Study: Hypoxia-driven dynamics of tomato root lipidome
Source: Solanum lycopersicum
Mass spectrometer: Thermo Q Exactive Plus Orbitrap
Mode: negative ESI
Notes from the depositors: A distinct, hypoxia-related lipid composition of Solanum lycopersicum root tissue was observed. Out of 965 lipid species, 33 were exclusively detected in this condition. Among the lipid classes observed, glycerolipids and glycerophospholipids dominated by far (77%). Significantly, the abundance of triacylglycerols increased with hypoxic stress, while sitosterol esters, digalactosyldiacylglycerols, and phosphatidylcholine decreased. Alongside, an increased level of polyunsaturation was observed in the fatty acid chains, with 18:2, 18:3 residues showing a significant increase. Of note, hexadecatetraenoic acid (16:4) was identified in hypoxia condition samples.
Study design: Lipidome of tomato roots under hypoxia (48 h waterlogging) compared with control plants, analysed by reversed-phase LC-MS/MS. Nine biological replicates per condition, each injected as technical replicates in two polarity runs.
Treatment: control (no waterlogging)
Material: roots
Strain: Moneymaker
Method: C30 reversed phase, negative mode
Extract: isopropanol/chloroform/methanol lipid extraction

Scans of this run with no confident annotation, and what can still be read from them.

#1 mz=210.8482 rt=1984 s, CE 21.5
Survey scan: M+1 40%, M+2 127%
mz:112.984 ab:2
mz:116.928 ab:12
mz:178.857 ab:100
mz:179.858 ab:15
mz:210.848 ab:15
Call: Reads as inorganic or metal-containing ion. (p = 0.80)

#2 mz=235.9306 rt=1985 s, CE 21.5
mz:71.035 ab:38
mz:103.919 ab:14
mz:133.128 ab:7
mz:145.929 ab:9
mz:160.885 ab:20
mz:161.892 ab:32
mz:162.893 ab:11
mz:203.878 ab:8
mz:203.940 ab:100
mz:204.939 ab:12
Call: Reads as inorganic or metal-containing ion. (p = 0.80)

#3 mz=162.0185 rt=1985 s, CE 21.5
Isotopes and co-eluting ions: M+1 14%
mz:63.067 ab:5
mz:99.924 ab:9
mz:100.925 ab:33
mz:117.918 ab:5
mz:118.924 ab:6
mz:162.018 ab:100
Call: Reads as inorganic or metal-containing ion. (p = 0.65)

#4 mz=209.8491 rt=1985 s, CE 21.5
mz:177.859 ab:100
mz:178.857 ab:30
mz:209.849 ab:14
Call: Reads as inorganic or metal-containing ion. (p = 0.80)

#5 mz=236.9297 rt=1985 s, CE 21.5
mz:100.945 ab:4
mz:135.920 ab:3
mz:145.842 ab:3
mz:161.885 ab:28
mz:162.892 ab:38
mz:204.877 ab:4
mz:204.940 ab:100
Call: Reads as inorganic or metal-containing ion. (p = 0.80)

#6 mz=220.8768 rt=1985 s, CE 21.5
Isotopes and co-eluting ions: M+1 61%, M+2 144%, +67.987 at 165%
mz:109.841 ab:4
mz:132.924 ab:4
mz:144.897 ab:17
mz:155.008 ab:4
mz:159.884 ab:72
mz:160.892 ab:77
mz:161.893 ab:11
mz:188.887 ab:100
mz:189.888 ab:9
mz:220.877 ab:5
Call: Reads as inorganic or metal-containing ion. (p = 0.80)

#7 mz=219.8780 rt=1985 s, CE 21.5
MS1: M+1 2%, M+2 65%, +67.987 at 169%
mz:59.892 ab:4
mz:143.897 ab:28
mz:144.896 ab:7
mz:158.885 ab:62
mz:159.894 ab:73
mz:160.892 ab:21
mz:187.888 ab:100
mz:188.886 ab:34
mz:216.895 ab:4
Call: Reads as inorganic or metal-containing ion. (p = 0.80)

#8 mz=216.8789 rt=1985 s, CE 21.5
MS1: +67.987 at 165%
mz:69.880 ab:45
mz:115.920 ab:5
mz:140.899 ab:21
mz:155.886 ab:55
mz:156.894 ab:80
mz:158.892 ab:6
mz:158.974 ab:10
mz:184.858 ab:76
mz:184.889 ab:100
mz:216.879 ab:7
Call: Reads as inorganic or metal-containing ion. (p = 0.80)

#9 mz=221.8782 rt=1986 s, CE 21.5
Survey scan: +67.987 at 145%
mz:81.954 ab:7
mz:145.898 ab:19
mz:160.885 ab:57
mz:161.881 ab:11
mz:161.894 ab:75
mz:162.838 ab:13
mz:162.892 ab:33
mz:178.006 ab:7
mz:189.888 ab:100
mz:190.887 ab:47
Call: Reads as inorganic or metal-containing ion. (p = 0.80)

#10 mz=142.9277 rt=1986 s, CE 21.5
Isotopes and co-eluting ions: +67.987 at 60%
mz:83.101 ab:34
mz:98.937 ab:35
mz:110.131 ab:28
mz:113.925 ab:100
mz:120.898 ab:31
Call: Reads as inorganic or metal-containing ion. (p = 0.65)

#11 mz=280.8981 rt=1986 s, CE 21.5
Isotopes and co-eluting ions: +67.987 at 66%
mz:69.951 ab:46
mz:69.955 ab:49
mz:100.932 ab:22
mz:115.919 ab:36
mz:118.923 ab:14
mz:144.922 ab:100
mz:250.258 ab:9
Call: Reads as inorganic or metal-containing ion. (p = 0.80)

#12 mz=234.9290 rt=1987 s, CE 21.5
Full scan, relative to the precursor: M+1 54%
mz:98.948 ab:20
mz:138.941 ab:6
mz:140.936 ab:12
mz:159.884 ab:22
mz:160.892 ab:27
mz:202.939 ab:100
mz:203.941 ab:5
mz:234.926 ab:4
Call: Reads as inorganic or metal-containing ion. (p = 0.80)

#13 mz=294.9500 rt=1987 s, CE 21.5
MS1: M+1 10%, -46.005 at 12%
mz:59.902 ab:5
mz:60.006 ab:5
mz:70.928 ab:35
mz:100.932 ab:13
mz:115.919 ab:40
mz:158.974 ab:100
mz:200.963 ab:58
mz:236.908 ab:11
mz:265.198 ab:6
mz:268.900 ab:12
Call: Reads as inorganic or metal-containing ion. (p = 0.80)

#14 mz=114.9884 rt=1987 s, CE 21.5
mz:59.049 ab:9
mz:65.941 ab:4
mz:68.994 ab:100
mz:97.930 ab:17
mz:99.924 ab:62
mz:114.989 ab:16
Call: Reads as inorganic or metal-containing ion. This scan alone may not settle the call. (p = 0.78) The spectrum may be mixed.

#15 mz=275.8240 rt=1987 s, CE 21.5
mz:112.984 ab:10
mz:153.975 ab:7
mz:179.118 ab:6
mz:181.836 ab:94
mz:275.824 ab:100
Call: Reads as inorganic or metal-containing ion. (p = 0.65)

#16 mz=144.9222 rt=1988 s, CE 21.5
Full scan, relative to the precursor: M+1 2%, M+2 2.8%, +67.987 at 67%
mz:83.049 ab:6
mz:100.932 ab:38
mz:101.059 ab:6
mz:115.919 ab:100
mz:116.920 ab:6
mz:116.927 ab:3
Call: Reads as inorganic or metal-containing ion. (p = 0.80)

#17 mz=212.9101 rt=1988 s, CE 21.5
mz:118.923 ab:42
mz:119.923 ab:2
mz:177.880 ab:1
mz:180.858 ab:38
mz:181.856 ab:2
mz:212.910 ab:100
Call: Reads as inorganic or metal-containing ion. (p = 0.80)

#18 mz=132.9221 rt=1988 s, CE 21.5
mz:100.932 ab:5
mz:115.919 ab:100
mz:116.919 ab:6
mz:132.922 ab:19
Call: Reads as inorganic or metal-containing ion. This scan alone may not settle the call. (p = 0.78)

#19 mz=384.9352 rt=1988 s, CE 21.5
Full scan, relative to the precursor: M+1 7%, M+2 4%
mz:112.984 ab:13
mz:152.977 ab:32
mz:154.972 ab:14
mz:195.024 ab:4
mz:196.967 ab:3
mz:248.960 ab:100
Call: Reads as inorganic or metal-containing ion. (p = 0.80)

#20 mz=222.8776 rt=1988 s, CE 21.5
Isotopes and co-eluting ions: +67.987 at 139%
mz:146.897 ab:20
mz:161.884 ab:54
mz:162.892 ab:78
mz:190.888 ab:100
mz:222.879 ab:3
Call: Reads as inorganic or metal-containing ion. (p = 0.80)

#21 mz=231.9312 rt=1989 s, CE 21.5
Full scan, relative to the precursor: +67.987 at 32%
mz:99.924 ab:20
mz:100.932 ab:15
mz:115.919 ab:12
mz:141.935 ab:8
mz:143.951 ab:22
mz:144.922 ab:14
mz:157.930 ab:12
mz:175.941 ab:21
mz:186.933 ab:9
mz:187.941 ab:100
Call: Reads as inorganic or metal-containing ion. (p = 0.80)

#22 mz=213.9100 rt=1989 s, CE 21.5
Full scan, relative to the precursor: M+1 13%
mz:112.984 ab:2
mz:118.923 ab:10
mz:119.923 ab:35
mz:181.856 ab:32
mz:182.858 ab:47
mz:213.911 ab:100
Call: Reads as inorganic or metal-containing ion. (p = 0.80)

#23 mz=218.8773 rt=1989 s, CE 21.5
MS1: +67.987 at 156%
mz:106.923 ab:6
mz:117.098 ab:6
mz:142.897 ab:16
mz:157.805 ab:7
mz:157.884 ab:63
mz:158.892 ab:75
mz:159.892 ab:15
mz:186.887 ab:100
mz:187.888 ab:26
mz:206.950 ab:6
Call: Reads as inorganic or metal-containing ion. (p = 0.80)

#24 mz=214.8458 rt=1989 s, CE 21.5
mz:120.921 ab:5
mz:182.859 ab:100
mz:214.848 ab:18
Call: Reads as inorganic or metal-containing ion. (p = 0.65) The spectrum may be mixed.

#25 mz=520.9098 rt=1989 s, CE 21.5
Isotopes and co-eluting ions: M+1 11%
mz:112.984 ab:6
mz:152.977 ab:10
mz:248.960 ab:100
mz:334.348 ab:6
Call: Reads as inorganic or metal-containing ion. (p = 0.80)

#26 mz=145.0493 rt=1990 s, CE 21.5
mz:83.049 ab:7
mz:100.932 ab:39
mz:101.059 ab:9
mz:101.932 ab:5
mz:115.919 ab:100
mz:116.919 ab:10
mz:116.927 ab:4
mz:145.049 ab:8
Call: Reads as inorganic or metal-containing ion. (p = 0.80) The spectrum may be mixed.

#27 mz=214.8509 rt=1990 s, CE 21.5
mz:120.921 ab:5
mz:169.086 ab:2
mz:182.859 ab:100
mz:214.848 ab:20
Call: Reads as inorganic or metal-containing ion. This scan alone may not settle the call. (p = 0.78) The spectrum may be mixed.

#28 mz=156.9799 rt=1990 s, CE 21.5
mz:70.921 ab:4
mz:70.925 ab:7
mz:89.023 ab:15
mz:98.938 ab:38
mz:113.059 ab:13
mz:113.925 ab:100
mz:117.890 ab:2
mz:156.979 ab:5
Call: Reads as inorganic or metal-containing ion. (p = 0.80)

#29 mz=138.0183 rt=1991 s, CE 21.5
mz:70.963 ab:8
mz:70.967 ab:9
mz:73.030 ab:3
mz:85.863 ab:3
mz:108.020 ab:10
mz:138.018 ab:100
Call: Reads as inorganic or metal-containing ion. (p = 0.80)

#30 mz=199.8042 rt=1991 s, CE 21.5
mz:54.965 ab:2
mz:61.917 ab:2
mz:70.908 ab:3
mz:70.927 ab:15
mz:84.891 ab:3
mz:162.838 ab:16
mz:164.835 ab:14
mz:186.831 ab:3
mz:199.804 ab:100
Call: Reads as inorganic or metal-containing ion. This scan alone may not settle the call. (p = 0.78)
